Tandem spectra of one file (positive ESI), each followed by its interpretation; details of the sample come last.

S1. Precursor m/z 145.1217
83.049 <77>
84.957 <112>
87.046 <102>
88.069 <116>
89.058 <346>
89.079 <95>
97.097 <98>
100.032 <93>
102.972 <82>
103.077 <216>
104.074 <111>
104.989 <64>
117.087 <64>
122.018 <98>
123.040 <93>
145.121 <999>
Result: Ion formula C8H17O2+; adduct and structure open. A better scan would help confirm this. Retention 288 s.

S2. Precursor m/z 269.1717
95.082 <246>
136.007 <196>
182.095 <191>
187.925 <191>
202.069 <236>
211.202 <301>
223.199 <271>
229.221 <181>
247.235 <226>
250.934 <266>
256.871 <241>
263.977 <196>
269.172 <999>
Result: Best ion formula, uncertain: C13H26NaO4+. This ion alone may not settle the call. Much of the strong signal is not assigned to this ion. Retention 309 s.

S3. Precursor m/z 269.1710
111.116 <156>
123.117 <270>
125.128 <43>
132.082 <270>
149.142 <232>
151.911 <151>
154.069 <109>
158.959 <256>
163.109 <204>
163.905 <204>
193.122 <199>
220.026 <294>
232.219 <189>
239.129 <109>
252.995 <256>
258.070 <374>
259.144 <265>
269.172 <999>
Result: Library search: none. No confident formula. Low-mass fragments fit 111.116 C8H15+. Retention 309 s.

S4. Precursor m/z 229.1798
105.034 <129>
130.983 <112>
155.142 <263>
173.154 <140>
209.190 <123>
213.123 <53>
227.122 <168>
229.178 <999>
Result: Best ion formula, uncertain: C13H25O3+. Retention 315 s.

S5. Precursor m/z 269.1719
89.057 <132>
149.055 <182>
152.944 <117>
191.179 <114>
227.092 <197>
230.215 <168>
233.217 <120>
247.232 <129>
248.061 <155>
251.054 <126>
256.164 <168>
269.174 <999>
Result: Ion formula C13H26NaO4+; adduct and structure open. This ion alone may not settle the call. Retention 316 s.

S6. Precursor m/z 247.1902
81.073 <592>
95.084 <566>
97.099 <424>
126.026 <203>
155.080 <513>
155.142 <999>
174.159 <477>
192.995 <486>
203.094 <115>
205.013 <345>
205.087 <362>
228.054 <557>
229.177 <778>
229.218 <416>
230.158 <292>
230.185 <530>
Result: A weak lead: MG 10:0, C13H26O4, [M+H]+. Much of the strong signal is not assigned to this ion. Retention 316 s.

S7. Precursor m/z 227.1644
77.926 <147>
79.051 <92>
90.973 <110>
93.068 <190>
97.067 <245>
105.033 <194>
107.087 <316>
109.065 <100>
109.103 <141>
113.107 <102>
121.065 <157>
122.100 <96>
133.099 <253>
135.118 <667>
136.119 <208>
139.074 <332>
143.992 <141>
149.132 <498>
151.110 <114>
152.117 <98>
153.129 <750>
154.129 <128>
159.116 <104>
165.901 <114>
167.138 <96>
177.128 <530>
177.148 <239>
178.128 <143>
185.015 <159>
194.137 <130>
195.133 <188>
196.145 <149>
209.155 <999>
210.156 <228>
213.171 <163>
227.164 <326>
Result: Ion formula C13H23O3+; adduct and structure open. Retention 322 s.

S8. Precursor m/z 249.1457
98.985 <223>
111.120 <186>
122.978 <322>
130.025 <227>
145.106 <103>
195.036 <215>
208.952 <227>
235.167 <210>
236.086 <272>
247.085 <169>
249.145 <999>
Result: Ion formula C13H22NaO3+; adduct and structure open. This ion alone may not settle the call. Retention 323 s.

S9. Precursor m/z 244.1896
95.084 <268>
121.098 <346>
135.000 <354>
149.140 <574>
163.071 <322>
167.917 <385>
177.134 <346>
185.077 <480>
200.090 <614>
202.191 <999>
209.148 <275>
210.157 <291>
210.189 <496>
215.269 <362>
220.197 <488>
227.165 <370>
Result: Ion formula C13H26NO3+; adduct and structure open. A better scan would help confirm this. Much of the strong signal is not assigned to this ion. Retention 324 s.

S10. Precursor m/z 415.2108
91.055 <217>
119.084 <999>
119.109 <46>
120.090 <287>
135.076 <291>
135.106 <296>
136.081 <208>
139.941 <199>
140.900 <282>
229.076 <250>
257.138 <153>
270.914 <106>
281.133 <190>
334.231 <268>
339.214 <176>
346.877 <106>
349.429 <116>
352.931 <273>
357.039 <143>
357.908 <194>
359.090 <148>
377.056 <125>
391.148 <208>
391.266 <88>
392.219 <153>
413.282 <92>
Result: Best ion formula, uncertain: C24H31O6+. Much of the strong signal is not assigned to this ion. Retention 325 s.

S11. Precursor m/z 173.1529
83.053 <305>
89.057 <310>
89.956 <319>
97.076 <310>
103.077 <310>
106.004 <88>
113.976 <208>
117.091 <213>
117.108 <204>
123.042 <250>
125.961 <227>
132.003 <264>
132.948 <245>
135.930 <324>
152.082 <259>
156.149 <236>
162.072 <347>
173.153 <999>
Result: Ion formula C10H21O2+; adduct and structure open. A better scan would help confirm this. Much of the strong signal is not assigned to this ion. Retention 344 s.

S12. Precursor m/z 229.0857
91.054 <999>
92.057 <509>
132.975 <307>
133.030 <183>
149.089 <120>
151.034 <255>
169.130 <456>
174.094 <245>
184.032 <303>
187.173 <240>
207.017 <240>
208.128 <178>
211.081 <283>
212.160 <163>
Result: Best ion formula, uncertain: C14H13O3+. Much of the strong signal is not assigned to this ion. Retention 363 s.

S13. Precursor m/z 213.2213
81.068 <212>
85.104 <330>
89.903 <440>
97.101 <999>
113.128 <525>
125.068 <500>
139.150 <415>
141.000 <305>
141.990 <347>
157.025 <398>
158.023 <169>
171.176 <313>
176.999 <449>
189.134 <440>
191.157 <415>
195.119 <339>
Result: Best ion formula, uncertain: C14H29O+. Much of the strong signal is not assigned to this ion. Retention 370 s.

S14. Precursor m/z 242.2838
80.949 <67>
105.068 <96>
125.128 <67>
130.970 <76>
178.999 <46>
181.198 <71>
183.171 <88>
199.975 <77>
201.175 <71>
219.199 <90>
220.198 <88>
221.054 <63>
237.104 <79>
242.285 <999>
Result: Best ion formula, uncertain: C16H36N+. A better scan would help confirm this. Retention 372 s.

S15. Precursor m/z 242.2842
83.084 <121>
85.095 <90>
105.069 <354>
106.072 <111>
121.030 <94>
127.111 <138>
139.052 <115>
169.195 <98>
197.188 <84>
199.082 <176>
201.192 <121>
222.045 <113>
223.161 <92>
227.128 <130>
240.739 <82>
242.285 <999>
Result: Best ion formula, uncertain: C16H36N+. Retention 374 s.

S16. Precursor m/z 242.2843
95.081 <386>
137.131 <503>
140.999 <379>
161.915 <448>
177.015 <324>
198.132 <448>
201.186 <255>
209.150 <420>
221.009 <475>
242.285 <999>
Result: Best ion formula, uncertain: C16H36N+. Much of the strong signal is not assigned to this ion. Retention 377 s.

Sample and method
Species named by the depositors: Homo sapiens
Instrument: maXis
Material: personal beauty product
Method: UPLC-Q-TOF maXis positive mode
Dataset: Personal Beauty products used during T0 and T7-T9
